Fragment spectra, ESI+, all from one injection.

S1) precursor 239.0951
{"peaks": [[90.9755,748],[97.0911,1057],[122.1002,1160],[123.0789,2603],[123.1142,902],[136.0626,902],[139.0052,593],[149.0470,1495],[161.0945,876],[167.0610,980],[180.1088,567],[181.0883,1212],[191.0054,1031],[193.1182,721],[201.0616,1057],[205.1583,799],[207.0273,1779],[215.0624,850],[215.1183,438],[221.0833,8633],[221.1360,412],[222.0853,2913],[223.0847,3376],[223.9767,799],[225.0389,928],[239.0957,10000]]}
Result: Likely siloxane background ion. This scan alone may not settle the call. Estimated probability 0.93. Retention 5.2 min.

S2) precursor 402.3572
{"peaks": [[85.1006,339],[113.0584,339],[121.0641,533,"C8H9O+"],[234.1254,339],[271.1296,457],[283.2628,10000,"C18H35O2+ (loss of C5H13NO2)"],[284.2678,1869],[402.3568,8354,"precursor"]]}
Result: Ion formula probably C23H48NO4+. This scan alone may not settle the call. Estimated probability 0.82. Retention 5.2 min.

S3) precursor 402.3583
{"peaks": [[137.0587,437],[283.2640,10000,"C18H35O2+ (loss of C5H13NO2)"],[284.2681,1140],[285.2761,309],[402.3592,7979,"precursor"]]}
Result: [M]+ of C23H48NO4; a weak lead is 2-hexadecanoyloxyethyl-bis(2-hydroxyethyl)-methylazanium, CCCCCCCCCCCCCCCC(=O)OCC[N+](C)(CCO)CCO or something close to it. This scan alone may not settle the call. Estimated probability 0.64. Retention 5.2 min.
Chance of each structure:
2-hexadecanoyloxyethyl-bis(2-hydroxyethyl)-methylazanium, CCCCCCCCCCCCCCCC(=O)OCC[N+](C)(CCO)CCO as [M]+ 0.64
2-[2-[2-(methylamino)ethoxy]ethoxy]ethyl hexadecanoate, CCCCCCCCCCCCCCCC(=O)OCCOCCOCCNC as [M+H]+ 0.03
something else 0.33

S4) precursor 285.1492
{"peaks": [[105.0333,10000,"C7H5O+ (loss of C11H16O2)"],[106.0366,603],[139.0063,538],[169.0170,302],[181.0824,318],[183.0322,350],[188.9694,310],[190.0505,407],[229.0880,4368],[230.0906,929],[243.1340,1084],[244.1738,391],[245.1464,334],[260.9598,302],[267.1395,457,"C18H19O2+ (loss of H2O)"]]}
Result: Composition C18H21O3+; not identified further. This scan alone may not settle the call. Estimated probability 0.94. Retention 5.2 min.

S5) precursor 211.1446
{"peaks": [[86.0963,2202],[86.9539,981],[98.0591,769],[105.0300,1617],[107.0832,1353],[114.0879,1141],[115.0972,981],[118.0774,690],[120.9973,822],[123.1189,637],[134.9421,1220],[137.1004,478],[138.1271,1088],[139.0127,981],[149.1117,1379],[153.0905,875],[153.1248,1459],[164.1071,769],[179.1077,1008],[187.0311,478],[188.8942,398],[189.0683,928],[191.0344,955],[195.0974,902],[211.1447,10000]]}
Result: Likely formula C11H18N2O2 ([M+H]+, ion C11H19N2O2+). Retention 5.2 min.

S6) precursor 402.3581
{"peaks": [[81.0718,869],[83.0854,457,"C6H11+"],[84.0785,564],[95.0889,442],[97.0651,610,"C6H9O+"],[101.0709,427],[102.0899,686],[127.0736,594],[135.0102,518],[137.0558,472],[141.0833,488],[143.0123,488],[146.0814,1204,"C6H12NO3+"],[175.0016,533],[186.9944,701],[189.8895,533],[195.0328,564],[197.0430,457],[197.0773,671],[201.1256,488],[205.0527,472],[207.9821,610],[211.0914,945],[239.0822,488],[243.0234,579],[259.1363,671],[263.9807,610],[283.2650,10000,"C18H35O2+ (loss of C5H13NO2)"],[284.2650,2651],[327.1450,854],[343.6688,442],[353.0386,732],[373.0422,778],[386.3232,472],[400.1977,488],[402.3571,6113,"precursor"]]}
Result: Ion formula probably C23H48NO4+. Estimated probability 0.60. Retention 5.2 min.
Chance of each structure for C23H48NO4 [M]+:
2-hexadecanoyloxyethyl-bis(2-hydroxyethyl)-methylazanium, CCCCCCCCCCCCCCCC(=O)OCC[N+](C)(CCO)CCO 0.18
something else 0.82

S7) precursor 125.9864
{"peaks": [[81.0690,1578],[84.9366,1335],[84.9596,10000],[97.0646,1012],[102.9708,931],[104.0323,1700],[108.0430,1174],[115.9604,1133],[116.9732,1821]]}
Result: Likely inorganic or metal-containing ion. Estimated probability 0.65. Retention 5.3 min.

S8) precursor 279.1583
{"peaks": [[114.9541,553],[123.0836,702],[135.0119,511],[149.0235,10000,"C8H5O3+ (loss of C8H18O)"],[150.0219,319],[159.1189,723],[161.1312,787],[165.0895,872],[176.9857,702],[177.0868,872],[204.0809,511],[207.1019,787,"C12H15O3+ (loss of C4H8O)"],[209.0126,1426],[214.9928,809],[221.1172,447,"C13H17O3+ (loss of C3H6O)"],[227.0291,872],[233.0695,766],[234.0606,638],[237.0892,490],[248.9872,830],[257.0093,617],[265.0145,1170],[266.9912,511],[277.1080,702],[279.1577,1532,"precursor"]]}
Result: Likely formula C16H22O4 ([M+H]+, ion C16H23O4+). Class: Benzene and substituted derivatives. This scan alone may not settle the call. Estimated probability 0.76. Retention 5.3 min.
Chance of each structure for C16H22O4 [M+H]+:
Dibutyl phthalate, CCCCOC(=O)c1ccccc1C(=O)OCCCC 0.23
Butyl isobutyl phthalate, CCCCOC(=O)c1ccccc1C(=O)OCC(C)C 0.10
Diisobutyl phthalate, CC(C)COC(=O)c1ccccc1C(=O)OCC(C)C 0.04
something else 0.63

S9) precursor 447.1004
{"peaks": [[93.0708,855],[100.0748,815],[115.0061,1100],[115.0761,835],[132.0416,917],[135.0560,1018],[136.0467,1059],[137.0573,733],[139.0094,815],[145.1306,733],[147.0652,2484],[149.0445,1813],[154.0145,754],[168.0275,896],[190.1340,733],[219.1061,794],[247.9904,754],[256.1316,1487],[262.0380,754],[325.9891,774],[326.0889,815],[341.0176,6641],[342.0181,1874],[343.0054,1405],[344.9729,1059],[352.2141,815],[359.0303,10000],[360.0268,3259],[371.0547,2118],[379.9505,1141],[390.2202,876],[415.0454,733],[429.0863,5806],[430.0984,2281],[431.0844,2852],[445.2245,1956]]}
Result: Likely siloxane background ion. This scan alone may not settle the call. Estimated probability 0.93. Retention 5.3 min.

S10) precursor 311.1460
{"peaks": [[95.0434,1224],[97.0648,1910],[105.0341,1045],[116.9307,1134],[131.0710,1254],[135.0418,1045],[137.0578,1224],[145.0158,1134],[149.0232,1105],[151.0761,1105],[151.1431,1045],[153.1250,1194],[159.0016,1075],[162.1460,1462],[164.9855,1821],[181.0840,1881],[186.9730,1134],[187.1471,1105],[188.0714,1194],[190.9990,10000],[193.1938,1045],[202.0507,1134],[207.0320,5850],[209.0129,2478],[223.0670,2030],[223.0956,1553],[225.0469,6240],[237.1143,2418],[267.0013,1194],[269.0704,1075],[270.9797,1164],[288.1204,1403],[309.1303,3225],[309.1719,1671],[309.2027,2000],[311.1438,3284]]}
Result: Ion formula probably C14H24NaO6+. This spectrum alone may not be enough to confirm it. Some main peaks are unassigned, so the spectrum may be mixed. Retention 5.4 min.

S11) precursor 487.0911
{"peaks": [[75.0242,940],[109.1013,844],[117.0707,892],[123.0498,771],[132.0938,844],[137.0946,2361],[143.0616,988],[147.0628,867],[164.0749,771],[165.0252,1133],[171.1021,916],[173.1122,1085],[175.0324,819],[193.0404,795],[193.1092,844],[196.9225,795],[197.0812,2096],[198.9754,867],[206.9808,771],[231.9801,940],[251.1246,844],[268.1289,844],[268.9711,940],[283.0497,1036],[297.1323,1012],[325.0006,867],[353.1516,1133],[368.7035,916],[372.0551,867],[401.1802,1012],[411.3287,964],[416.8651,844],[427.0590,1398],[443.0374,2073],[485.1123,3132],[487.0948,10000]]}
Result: Low-mass fragments fit 117.0707 C9H9+, 109.1013 C8H13+. Retention 5.4 min.

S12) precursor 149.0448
{"peaks": [[75.0261,582],[115.0026,482,"C4H3O4+ (loss of CH6O)"],[116.0032,184],[133.0135,4380,"C4H5O5+ (loss of CH4)"],[134.0144,456],[149.0448,10000,"precursor"]]}
Result: Composition C5H9O5+; not identified further. This scan alone may not settle the call. Estimated probability 0.91. Retention 5.4 min.

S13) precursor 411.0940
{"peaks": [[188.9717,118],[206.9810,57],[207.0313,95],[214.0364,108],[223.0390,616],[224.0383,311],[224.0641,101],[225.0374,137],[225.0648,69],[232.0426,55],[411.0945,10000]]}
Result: Likely metal adduct ion. Estimated probability 0.54. Retention 5.4 min.

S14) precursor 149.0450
{"peaks": [[75.0255,422],[115.0020,591,"C4H3O4+ (loss of CH6O)"],[133.0135,6562,"C4H5O5+ (loss of CH4)"],[134.0160,587],[149.0453,10000,"precursor"]]}
Result: Ion formula probably C5H9O5+. This scan alone may not settle the call. Estimated probability 0.82. Retention 5.4 min.

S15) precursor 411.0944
{"peaks": [[207.0333,89],[214.0370,90,"C11H6N2O3+•"],[223.0384,293],[224.0363,282],[225.0423,156],[226.0347,54],[227.0398,76],[411.0947,10000,"precursor"]]}
Result: Ion formula probably C20H15F3N2NaO3+. This ion alone may not settle the call. Estimated probability 0.79. Retention 5.5 min.

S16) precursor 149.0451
{"peaks": [[75.0274,220],[75.0431,173],[76.0276,157],[95.0612,168],[115.0024,739,"C4H3O4+ (loss of CH6O)"],[132.9884,157],[133.0142,4331,"C4H5O5+ (loss of CH4)"],[134.0112,723],[135.0060,136],[149.0447,10000,"precursor"]]}
Result: Composition C5H9O5+; not identified further. This scan alone may not settle the call. Estimated probability 0.92. Retention 5.5 min.

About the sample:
Source: Eggerthella lenta
Acquired on: maXis
Preparation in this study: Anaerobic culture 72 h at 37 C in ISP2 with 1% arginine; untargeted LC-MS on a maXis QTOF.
Medium: ISP2 with 1% arginine
Strain: AN51LG
Time: 72 h
Method: maXis
Setting: anaerobic, 37 C
Study: UCSF E lenta cultures of 30 isolates
Keywords: culture
Accession: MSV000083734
